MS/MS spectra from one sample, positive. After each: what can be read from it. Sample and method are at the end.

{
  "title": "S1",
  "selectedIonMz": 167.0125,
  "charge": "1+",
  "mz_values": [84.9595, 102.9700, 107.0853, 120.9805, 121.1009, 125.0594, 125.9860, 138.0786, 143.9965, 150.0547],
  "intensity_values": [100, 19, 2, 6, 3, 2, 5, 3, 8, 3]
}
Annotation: Reads as inorganic or metal-containing ion. RT = 3.1 min

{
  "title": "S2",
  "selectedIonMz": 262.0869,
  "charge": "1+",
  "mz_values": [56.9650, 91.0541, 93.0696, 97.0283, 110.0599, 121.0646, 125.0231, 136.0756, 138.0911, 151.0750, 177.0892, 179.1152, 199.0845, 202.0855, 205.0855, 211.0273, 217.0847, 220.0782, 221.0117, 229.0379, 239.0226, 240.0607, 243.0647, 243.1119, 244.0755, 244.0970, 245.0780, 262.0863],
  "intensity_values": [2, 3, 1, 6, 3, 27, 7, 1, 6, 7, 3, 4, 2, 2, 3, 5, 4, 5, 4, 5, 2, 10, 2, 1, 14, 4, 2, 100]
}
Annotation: Best ion formula, uncertain: C12H17NNaO2S+. Another ion of the same compound would help confirm this. RT = 3.1 min.
Fragment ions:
- 262.0863 = C12H17NNaO2S+ (precursor)
- 244.0755 = C12H15NNaOS+ (H2O lost)
- 220.0782 = C12H14NOS+ (H3NaO lost)
- 177.0892 = C9H14NaO2+ (C3H3NS lost)
- 151.0750 = C9H11O2+
- 138.0911 = C8H12NO+
- 136.0756 = C8H10NO+
- 121.0646 = C8H9O+
- 110.0599 = C6H8NO+
- 97.0283 = C5H5O2+
- 93.0696 = C7H9+
- 91.0541 = C7H7+

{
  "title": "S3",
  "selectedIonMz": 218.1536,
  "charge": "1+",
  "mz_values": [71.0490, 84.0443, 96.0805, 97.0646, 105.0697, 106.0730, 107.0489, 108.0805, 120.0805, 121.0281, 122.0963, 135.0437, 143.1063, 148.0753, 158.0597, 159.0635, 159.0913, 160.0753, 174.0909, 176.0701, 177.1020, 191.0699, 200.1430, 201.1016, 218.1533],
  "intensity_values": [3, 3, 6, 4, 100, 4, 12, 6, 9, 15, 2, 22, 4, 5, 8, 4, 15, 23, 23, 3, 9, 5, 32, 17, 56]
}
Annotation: Likely formula C14H19NO ([M+H]+, ion C14H20NO+). RT = 3.1 min.
Fragment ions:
- 218.1533 = C14H20NO+ (precursor)
- 200.1430 = C14H18N+ (H2O lost)
- 174.0909 = C11H12NO+ (C3H8 lost)
- 160.0753 = C10H10NO+ (C4H10 lost)
- 148.0753 = C9H10NO+ (C5H10 lost)
- 120.0805 = C8H10N+ (C6H10O lost)
- 108.0805 = C7H10N+
- 107.0489 = C7H7O+
- 105.0697 = C8H9+
- 96.0805 = C6H10N+

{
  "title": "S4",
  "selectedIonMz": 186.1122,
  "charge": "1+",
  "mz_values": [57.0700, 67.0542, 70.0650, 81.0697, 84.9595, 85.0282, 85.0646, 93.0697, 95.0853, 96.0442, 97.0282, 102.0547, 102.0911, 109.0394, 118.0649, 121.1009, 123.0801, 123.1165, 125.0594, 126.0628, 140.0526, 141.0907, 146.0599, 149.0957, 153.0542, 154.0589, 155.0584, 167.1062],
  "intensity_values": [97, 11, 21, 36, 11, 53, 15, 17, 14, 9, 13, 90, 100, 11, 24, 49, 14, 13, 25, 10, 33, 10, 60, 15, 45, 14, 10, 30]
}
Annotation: Likely formula C9H15NO3 ([M+H]+, ion C9H16NO3+). RT = 3.1 min.
Fragment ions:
- 141.0907 = C8H13O2+ (CH3NO lost)
- 125.0594 = C7H9O2+ (C2H7NO lost)
- 123.0801 = C8H11O+ (CH5NO2 lost)
- 118.0649 = C8H8N+ (CH8O3 lost)
- 102.0911 = C5H12NO+ (C4H4O2 lost)
- 102.0547 = C4H8NO2+ (C5H8O lost)
- 97.0282 = C5H5O2+ (C4H11NO lost)
- 96.0442 = C5H6NO+ (C4H10O2 lost)
- 95.0853 = C7H11+ (C2H5NO3 lost)
- 93.0697 = C7H9+ (C2H7NO3 lost)
- 85.0646 = C5H9O+
- 85.0282 = C4H5O2+
- 81.0697 = C6H9+
- 70.0650 = C4H8N+
- 67.0542 = C5H7+
- 57.0700 = C4H9+

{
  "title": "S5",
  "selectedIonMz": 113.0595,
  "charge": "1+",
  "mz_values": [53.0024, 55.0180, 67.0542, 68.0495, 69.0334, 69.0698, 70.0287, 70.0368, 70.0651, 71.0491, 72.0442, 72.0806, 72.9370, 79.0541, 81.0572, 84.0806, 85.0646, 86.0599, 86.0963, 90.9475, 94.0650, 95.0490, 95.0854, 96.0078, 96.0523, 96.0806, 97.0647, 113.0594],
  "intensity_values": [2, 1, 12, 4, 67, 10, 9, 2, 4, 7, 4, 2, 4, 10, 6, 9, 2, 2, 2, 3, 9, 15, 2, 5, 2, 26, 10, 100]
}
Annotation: Precursor loses H2O to 95.0490, CO2 to 69.0698, CH2O2 to 67.0542. Small ions: 97.0647 C6H9O+, 95.0490 C6H7O+, 79.0541 C6H7+, 72.0442 C3H6NO+, 71.0491 C4H7O+, 70.0287 C3H4NO+, 69.0698 C5H9+, 69.0334 C4H5O+, 68.0495 C4H6N+, 67.0542 C5H7+. RT = 3.2 min

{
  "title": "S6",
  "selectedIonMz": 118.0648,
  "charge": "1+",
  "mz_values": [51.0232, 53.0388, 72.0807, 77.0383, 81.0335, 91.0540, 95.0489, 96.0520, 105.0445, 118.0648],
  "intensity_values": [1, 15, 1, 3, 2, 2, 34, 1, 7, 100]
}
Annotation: The ion is C8H8N+. RT = 3.2 min

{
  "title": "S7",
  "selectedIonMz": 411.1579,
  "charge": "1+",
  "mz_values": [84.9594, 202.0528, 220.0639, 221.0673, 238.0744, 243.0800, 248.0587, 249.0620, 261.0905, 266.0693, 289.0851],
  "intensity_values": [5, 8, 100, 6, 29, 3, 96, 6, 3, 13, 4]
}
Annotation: Best ion formula, uncertain: C16H29N4NaO3PS+. RT = 3.2 min

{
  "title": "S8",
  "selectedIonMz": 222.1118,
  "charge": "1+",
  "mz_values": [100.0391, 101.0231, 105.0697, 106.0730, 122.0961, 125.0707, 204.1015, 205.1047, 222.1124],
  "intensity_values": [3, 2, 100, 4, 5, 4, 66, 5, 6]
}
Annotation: Likely O=C(O)CCC(=O)NCCc1ccccc1 (C12H15NO3, [M+H]+). RT = 3.3 min.
Fragment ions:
- 222.1124 = C12H16NO3+ (precursor)
- 204.1015 = C12H14NO2+ (H2O lost)
- 122.0961 = C8H12N+
- 105.0697 = C8H9+
Chance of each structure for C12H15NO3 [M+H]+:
- O=C(O)CCC(=O)NCCc1ccccc1, p=0.75
- other, p=0.25

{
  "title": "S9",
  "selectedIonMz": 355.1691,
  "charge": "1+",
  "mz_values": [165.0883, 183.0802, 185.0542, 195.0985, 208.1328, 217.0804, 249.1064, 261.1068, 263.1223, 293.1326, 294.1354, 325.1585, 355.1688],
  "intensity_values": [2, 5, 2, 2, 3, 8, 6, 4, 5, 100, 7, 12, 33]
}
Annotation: Best ion formula, uncertain: C12H24N6NaO5+. RT = 3.3 min.
Fragment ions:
- 355.1688 = C12H24N6NaO5+ (precursor)
- 325.1585 = C11H22N6NaO4+ (CH2O lost)
- 293.1326 = C10H18N6NaO3+ (C2H6O2 lost)
- 263.1223 = C9H16N6NaO2+ (C3H8O3 lost)
- 249.1064 = C8H14N6NaO2+
Chance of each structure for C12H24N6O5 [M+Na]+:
- COCN(COC)c1nc(NCO)nc(N(COC)COC)n1, p=0.20
- COCNc1nc(N(CO)COC)nc(N(COC)COC)n1, p=0.15
- other, p=0.65

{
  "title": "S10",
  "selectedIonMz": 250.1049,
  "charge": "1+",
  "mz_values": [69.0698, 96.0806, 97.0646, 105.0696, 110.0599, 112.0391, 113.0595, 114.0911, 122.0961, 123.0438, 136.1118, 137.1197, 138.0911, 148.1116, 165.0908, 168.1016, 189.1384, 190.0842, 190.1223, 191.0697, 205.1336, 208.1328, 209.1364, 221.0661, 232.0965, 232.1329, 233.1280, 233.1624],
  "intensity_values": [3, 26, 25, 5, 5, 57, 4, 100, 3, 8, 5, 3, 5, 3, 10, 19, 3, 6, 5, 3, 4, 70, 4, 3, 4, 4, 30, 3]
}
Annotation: Best ion formula, uncertain: C11H17NNaO4+. Another ion of the same compound would help confirm this. RT = 3.3 min.
Fragment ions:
- 190.0842 = C9H13NNaO2+ (C2H4O2 lost)
- 168.1016 = C9H14NO2+ (C2H3NaO2 lost)
- 165.0908 = C10H13O2+ (CH4NNaO2 lost)
- 138.0911 = C8H12NO+
- 136.1118 = C9H14N+
- 123.0438 = C7H7O2+
- 114.0911 = C6H12NO+
- 112.0391 = C5H6NO2+
- 110.0599 = C6H8NO+
- 105.0696 = C8H9+
- 97.0646 = C6H9O+
- 96.0806 = C6H10N+

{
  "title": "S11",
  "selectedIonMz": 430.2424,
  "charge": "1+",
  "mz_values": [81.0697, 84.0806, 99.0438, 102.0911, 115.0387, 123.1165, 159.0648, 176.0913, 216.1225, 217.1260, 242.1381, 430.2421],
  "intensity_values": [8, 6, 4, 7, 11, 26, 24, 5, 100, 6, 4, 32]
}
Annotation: Likely COC(=O)CCC(=O)OCCN1C(C)(C)CC(OC(=O)CCC(=O)OC)CC1(C)C (C21H35NO8, [M+H]+). RT = 3.3 min.
Fragment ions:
- 430.2421 = C21H36NO8+ (precursor)
- 242.1381 = C12H20NO4+
- 216.1225 = C10H18NO4+
- 176.0913 = C7H14NO4+
- 159.0648 = C7H11O4+
- 123.1165 = C9H15+
- 115.0387 = C5H7O3+
- 102.0911 = C5H12NO+
- 84.0806 = C5H10N+ tetrahydropyridinium (piperidine type)
- 81.0697 = C6H9+
Chance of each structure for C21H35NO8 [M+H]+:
- COC(=O)CCC(=O)OCCN1C(C)(C)CC(OC(=O)CCC(=O)OC)CC1(C)C, p=0.78
- other, p=0.22

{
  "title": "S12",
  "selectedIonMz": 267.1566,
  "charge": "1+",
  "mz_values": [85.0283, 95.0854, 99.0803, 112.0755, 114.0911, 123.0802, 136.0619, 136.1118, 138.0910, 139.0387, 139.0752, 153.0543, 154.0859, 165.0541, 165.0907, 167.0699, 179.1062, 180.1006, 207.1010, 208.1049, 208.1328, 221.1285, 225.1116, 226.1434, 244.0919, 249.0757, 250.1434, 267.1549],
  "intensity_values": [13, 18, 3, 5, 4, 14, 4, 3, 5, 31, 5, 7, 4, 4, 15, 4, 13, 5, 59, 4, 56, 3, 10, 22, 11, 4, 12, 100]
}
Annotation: Best ion formula, uncertain: C13H24NaO4+. Another ion of the same compound would help confirm this. RT = 3.3 min

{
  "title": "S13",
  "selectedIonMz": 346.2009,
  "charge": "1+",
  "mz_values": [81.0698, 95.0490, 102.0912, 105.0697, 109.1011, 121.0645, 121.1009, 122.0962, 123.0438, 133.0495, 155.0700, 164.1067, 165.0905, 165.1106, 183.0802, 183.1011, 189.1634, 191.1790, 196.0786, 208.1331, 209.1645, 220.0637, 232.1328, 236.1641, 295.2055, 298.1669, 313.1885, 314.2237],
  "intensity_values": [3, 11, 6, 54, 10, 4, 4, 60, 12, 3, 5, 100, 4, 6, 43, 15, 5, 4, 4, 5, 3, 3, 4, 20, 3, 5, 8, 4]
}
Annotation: Best ion formula, uncertain: C20H28NO4+. RT = 3.3 min.
Fragment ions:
- 236.1641 = C14H22NO2+
- 232.1328 = C14H18NO2+
- 208.1331 = C12H18NO2+
- 189.1634 = C14H21+
- 183.1011 = C10H15O3+
- 183.0802 = C13H11O+
- 164.1067 = C10H14NO+
- 155.0700 = C8H11O3+
- 123.0438 = C7H7O2+
- 122.0962 = C8H12N+
- 121.0645 = C8H9O+
- 109.1011 = C8H13+
- 105.0697 = C8H9+
- 102.0912 = C5H12NO+
- 95.0490 = C6H7O+

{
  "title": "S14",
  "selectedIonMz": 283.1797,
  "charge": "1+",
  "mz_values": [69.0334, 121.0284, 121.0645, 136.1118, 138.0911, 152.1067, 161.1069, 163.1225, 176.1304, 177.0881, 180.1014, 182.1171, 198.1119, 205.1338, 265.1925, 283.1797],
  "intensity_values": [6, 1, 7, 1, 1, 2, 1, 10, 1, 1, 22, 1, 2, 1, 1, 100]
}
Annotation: Best ion formula, uncertain: C18H23N2O+. RT = 3.4 min.
Fragment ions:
- 283.1797 = C18H23N2O+ (precursor)
- 163.1225 = C10H15N2+
- 161.1069 = C10H13N2+
- 152.1067 = C9H14NO+
- 136.1118 = C9H14N+
- 121.0645 = C8H9O+
- 69.0334 = C4H5O+

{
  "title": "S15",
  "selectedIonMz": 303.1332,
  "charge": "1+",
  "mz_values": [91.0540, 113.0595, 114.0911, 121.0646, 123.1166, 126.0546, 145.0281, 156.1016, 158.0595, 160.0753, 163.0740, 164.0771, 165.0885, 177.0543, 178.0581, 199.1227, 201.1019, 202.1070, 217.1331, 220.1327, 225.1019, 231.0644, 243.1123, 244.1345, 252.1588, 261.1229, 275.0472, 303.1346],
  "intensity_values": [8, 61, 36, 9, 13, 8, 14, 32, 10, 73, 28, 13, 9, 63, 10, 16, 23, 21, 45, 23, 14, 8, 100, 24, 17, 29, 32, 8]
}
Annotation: Best ion formula, uncertain: C16H19N2O4+. RT = 3.4 min.
Fragment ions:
- 303.1346 = C16H19N2O4+ (precursor)
- 261.1229 = C14H17N2O3+ (C2H2O lost)
- 243.1123 = C14H15N2O2+ (C2H4O2 lost)
- 231.0644 = C13H11O4+ (C3H8N2 lost)
- 225.1019 = C14H13N2O+ (C2H6O3 lost)
- 220.1327 = C13H18NO2+ (C3HNO2 lost)
- 217.1331 = C13H17N2O+ (C3H2O3 lost)
- 201.1019 = C12H13N2O+
- 199.1227 = C13H15N2+
- 177.0543 = C10H9O3+
- 160.0753 = C10H10NO+
- 158.0595 = C10H8NO+
- 156.1016 = C8H14NO2+
- 145.0281 = C9H5O2+
- 126.0546 = C6H8NO2+
- 123.1166 = C9H15+
- 121.0646 = C8H9O+
- 114.0911 = C6H12NO+
- 113.0595 = C6H9O2+
- 91.0540 = C7H7+
Chance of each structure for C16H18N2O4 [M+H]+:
- CCC(=O)NC1CC2C(=O)Nc3c(C)cccc3C2OC1=O, p=0.04
- [3-(2-acetyliminopropyl)-1-methyl-2-oxoindol-3-yl] acetate, CC(=O)N=C(C)CC1(OC(C)=O)C(=O)N(C)c2ccccc21, p=0.04
- COc1ccc(-c2cc(CC3(NC(C)=O)COC3)no2)cc1, p=0.03
- other, p=0.89

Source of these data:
Organism: Alternaria
Mass spectrometer: Q Exactive
Sample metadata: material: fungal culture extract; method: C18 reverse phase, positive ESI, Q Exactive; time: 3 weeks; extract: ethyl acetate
Data set: Chemical and Genetic Fungal Diversity
Keywords: LCMS, ALTERNARIA
Accession: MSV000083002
